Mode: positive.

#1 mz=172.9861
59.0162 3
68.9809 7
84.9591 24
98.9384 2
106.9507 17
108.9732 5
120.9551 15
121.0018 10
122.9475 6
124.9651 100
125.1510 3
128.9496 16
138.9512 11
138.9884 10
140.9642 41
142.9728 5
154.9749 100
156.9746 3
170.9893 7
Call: Reads as inorganic or metal-containing ion. Estimated probability 0.80. RT 7.2 min.

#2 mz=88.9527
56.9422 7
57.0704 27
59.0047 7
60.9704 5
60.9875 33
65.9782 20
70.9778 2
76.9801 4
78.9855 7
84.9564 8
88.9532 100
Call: Reads as inorganic or metal-containing ion. Estimated probability 0.80. RT 7.2 min.

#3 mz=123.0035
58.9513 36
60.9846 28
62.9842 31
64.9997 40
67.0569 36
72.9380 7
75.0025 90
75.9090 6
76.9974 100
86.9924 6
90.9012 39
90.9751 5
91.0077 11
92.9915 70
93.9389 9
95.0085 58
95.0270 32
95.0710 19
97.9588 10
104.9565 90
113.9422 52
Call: Losses from the precursor: CO to 95.0085, CH2O to 92.9915, CH2O2 to 76.9974. No formula scored well. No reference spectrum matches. RT 7.2 min.

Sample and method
Instrument: 6545 Q-TOF LC/MS
Run type: blank
Study: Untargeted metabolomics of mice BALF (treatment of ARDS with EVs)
